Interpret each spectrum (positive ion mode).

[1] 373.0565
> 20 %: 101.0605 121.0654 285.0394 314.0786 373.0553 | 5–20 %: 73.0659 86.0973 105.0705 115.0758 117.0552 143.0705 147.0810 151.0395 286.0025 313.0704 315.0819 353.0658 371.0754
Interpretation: By mass alone: 121.0654 C8H9O+, 117.0552 C5H9O3+, 115.0758 C6H11O2+, 105.0705 C8H9+, 101.0605 C5H9O2+, 86.0973 C5H12N+. It comes off at 6.3 min.

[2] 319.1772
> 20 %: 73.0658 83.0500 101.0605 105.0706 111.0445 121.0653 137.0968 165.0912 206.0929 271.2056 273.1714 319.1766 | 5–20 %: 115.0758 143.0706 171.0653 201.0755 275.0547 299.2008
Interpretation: By mass alone: 143.0706 C7H11O3+, 137.0968 C9H13O+, 121.0653 C8H9O+, 115.0758 C6H11O2+, 111.0445 C6H7O2+, 105.0706 C8H9+, 101.0605 C5H9O2+, 83.0500 C5H7O+. Ranked ion formulas (unconfirmed): C16H23N4O3+, score 0.28. It comes off at 6.3 min.

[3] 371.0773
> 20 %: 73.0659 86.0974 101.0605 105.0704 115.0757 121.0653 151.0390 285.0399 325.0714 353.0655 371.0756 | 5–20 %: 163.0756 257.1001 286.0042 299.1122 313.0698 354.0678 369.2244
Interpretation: By mass alone: 121.0653 C8H9O+, 115.0757 C6H11O2+, 105.0704 C8H9+, 101.0605 C5H9O2+, 86.0974 C5H12N+. It comes off at 6.3 min.

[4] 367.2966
> 20 %: 73.0658 [C4H9O+] 115.0759 [C6H11O2+] 183.1497 [C10H19N2O+] 321.0699 339.3009 [C20H39N2O2+] 349.2850 [C21H37N2O2+] 350.2884 367.2958 [C21H39N2O3+ (precursor)] | 5–20 %: 59.0504 87.0450 [C4H7O2+] 99.0451 [C5H7O2+] 101.0605 [C5H9O2+] 105.0705 [C8H9+] 121.0655 [C8H9O+] 143.0711 [C7H11O3+] 167.1545 [C10H19N2+] 312.0695 321.2902 [C20H37N2O+]
Interpretation: Ion formula probably C21H39N2O3+. Estimated probability 0.77. It comes off at 6.3 min.

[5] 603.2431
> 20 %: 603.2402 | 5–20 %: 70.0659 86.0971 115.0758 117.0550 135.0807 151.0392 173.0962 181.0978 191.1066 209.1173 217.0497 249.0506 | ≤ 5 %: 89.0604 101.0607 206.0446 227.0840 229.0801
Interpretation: By mass alone: 135.0807 C9H11O+, 117.0550 C5H9O3+, 115.0758 C6H11O2+, 101.0607 C5H9O2+, 89.0604 C4H9O2+, 86.0971 C5H12N+, 70.0659 C4H8N+. It comes off at 6.4 min.

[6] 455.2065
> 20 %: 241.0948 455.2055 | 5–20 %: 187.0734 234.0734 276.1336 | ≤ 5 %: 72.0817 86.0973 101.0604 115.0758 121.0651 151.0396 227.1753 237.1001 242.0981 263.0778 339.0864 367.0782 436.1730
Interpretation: By mass alone: 121.0651 C8H9O+, 115.0758 C6H11O2+, 101.0604 C5H9O2+, 86.0973 C5H12N+, 72.0817 C4H10N+. It comes off at 6.4 min.

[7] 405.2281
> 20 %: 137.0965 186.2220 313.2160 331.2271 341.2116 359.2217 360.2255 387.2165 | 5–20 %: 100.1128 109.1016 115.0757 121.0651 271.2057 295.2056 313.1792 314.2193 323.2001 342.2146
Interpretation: By mass alone: 137.0965 C9H13O+, 121.0651 C8H9O+, 115.0757 C6H11O2+, 109.1016 C8H13+, 100.1128 C6H14N+. It comes off at 6.4 min.

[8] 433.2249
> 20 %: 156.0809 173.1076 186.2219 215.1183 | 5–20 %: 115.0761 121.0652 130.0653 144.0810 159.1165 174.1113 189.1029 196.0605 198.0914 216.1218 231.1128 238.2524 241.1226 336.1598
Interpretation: By mass alone: 173.1076 C11H13N2+, 159.1165 C12H15+, 156.0809 C11H10N+, 144.0810 C10H10N+, 130.0653 C9H8N+, 121.0652 C8H9O+, 115.0761 C6H11O2+. It comes off at 6.4 min.

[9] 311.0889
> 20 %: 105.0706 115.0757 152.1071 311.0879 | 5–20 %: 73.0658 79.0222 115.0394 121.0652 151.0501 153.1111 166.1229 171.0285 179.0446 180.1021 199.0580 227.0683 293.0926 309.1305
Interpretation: By mass alone: 121.0652 C8H9O+, 115.0757 C6H11O2+, 115.0394 C5H7O3+, 105.0706 C8H9+, 73.0658 C4H9O+. It comes off at 6.4 min.

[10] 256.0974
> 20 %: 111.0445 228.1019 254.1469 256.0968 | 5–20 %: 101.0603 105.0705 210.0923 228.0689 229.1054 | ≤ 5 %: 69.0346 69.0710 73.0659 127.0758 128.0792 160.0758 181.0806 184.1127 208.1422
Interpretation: Ranked ion formulas (unconfirmed): C15H14NO3+, score 0.89. If right, neutral C15H13NO3, [M+H]+. Assuming C15H14NO3+: fragments: 228.1019 C14H14NO2+, 210.0923 C14H12NO+, 160.0758 C10H10NO+, 111.0445 C6H7O2+, 105.0705 C8H9+, 101.0603 C5H9O2+, 69.0710 C5H9+, 69.0346 C4H5O+. It comes off at 6.5 min.

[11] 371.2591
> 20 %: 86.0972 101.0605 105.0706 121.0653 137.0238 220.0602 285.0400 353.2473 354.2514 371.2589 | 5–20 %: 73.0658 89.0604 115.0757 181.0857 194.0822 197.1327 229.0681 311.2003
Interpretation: By mass alone: 121.0653 C8H9O+, 115.0757 C6H11O2+, 105.0706 C8H9+, 101.0605 C5H9O2+, 89.0604 C4H9O2+, 86.0972 C5H12N+, 73.0658 C4H9O+. It comes off at 6.5 min.

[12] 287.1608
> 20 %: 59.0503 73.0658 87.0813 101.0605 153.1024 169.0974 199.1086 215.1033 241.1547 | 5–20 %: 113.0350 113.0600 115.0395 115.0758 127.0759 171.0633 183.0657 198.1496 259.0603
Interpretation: By mass alone: 127.0759 C7H11O2+, 115.0758 C6H11O2+, 115.0395 C5H7O3+, 113.0600 C6H9O2+, 113.0350 C4H5N2O2+, 101.0605 C5H9O2+, 87.0813 C5H11O+. Ranked ion formulas (unconfirmed): C13H23N2O5+, score 0.49. It comes off at 6.6 min.

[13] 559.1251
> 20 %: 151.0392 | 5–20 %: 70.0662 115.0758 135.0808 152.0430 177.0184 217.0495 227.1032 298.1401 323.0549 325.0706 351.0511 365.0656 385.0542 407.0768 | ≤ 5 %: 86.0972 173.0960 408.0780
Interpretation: By mass alone: 135.0808 C9H11O+, 115.0758 C6H11O2+. It comes off at 6.6 min.

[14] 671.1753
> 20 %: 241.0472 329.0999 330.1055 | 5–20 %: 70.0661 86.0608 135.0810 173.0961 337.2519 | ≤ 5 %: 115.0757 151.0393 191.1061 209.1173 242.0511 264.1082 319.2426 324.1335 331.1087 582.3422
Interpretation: By mass alone: 135.0810 C9H11O+, 86.0608 C4H8NO+, 70.0661 C4H8N+. Ranked ion formulas (unconfirmed): C24H35N2O20+, score 0.10. It comes off at 6.6 min.

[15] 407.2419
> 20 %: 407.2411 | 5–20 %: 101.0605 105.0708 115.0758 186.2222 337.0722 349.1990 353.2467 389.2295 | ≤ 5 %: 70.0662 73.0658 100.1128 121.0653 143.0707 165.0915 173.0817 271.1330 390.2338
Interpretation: By mass alone: 143.0707 C7H11O3+, 121.0653 C8H9O+, 115.0758 C6H11O2+, 105.0708 C8H9+, 101.0605 C5H9O2+, 100.1128 C6H14N+, 73.0658 C4H9O+. It comes off at 6.6 min.

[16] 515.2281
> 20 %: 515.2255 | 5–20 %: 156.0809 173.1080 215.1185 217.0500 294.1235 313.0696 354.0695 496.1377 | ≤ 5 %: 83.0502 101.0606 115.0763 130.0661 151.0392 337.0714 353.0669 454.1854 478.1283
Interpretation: By mass alone: 173.1080 C11H13N2+, 156.0809 C11H10N+, 130.0661 C9H8N+, 115.0763 C6H11O2+, 101.0606 C5H9O2+. It comes off at 6.7 min.

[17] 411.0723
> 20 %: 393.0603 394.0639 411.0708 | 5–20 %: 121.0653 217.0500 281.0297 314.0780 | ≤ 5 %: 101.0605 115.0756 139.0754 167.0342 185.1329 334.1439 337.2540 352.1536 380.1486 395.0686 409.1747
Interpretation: Ranked ion formulas (unconfirmed): C18H15F3N2O4P+, score 0.52; C21H15O9+, score 0.46. If right, neutral C18H14F3N2O4P, [M+H]+. Assuming C18H15F3N2O4P+: fragments: 393.0603 C18H13F3N2O3P+, 121.0653 C8H9O+. It comes off at 6.7 min.

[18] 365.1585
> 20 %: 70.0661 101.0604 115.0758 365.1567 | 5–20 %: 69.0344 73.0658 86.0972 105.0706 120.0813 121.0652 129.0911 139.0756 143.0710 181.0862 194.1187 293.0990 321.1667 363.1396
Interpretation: By mass alone: 143.0710 C7H11O3+, 121.0652 C8H9O+, 120.0813 C8H10N+, 115.0758 C6H11O2+, 105.0706 C8H9+, 101.0604 C5H9O2+, 86.0972 C5H12N+, 70.0661 C4H8N+, 69.0344 C4H5O+. It comes off at 6.8 min.

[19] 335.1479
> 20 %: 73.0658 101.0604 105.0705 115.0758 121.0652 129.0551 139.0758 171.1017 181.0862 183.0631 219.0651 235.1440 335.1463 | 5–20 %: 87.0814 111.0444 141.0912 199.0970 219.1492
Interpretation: By mass alone: 129.0551 C6H9O3+, 121.0652 C8H9O+, 115.0758 C6H11O2+, 111.0444 C6H7O2+, 105.0705 C8H9+, 101.0604 C5H9O2+, 87.0814 C5H11O+, 73.0658 C4H9O+. It comes off at 6.8 min.

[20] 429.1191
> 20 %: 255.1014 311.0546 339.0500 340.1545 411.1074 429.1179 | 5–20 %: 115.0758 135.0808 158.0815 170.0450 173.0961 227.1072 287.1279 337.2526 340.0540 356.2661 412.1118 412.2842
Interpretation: By mass alone: 135.0808 C9H11O+, 115.0758 C6H11O2+. Ranked ion formulas (unconfirmed): C20H21ClF3N2O3+, score 0.27. It comes off at 6.8 min.

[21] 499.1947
> 20 %: 117.0550 [C5H9O3+] 209.1173 [C12H17O3+] 499.1938 [C25H32NaO9+ (precursor)] | 5–20 %: 83.0501 [C5H7O+] 115.0761 [C6H11O2+] 135.0809 [C9H11O+] 173.0954 217.0493 [C12H9O4+] 289.0745 399.1775 [C21H28NaO6+] 456.1988 | ≤ 5 %: 101.0605 [C5H9O2+] 210.1207 237.0613 [C8H13O8+] 277.0714 [C14H13O6+] 313.1423 [C17H22NaO4+] 369.0602 [C17H14NaO8+] 482.2137
Interpretation: Ion C25H32NaO9+, likely [M+Na]+ of C25H32O9; structure open. Class: Benzene and substituted derivatives. This ion alone may not settle the call. Estimated probability 0.86. It comes off at 6.9 min.

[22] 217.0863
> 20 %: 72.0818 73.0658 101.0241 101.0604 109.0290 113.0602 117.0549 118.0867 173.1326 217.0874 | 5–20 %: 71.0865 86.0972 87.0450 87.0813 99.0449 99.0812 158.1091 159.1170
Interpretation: By mass alone: 109.0290 C6H5O2+, 99.0449 C5H7O2+, 87.0813 C5H11O+, 87.0450 C4H7O2+, 86.0972 C5H12N+, 73.0658 C4H9O+, 71.0865 C5H11+. It comes off at 6.9 min.

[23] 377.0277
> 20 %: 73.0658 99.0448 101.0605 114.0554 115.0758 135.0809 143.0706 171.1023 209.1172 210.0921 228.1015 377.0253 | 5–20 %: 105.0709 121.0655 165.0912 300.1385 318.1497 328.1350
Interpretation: By mass alone: 171.1023 C9H15O3+, 143.0706 C7H11O3+, 135.0809 C9H11O+, 121.0655 C8H9O+, 115.0758 C6H11O2+, 114.0554 C5H8NO2+, 105.0709 C8H9+, 101.0605 C5H9O2+, 99.0448 C5H7O2+, 73.0658 C4H9O+. It comes off at 7.0 min.

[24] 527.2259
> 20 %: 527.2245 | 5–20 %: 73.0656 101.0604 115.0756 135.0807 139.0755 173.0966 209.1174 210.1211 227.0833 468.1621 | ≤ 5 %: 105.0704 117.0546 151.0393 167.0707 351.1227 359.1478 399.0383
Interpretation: By mass alone: 135.0807 C9H11O+, 117.0546 C5H9O3+, 115.0756 C6H11O2+, 105.0704 C8H9+, 101.0604 C5H9O2+, 73.0656 C4H9O+. It comes off at 7.1 min.

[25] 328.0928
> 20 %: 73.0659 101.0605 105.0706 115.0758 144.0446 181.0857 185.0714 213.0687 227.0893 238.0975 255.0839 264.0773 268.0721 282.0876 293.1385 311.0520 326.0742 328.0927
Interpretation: Ion C16H14N3O5+, likely [M+H]+ of C16H13N3O5; structure open. It comes off at 7.1 min.

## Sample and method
Organism: Fusarium fujikuroi
MS platform: Q Exactive
Sample metadata: medium: low-nitrogen ICI medium (6 mM NH4NO3); treatment: conditioned medium of R. solanacearum GMI1000 (ralsolamycin producer); material: culture extract
Project: Fusarium
MassIVE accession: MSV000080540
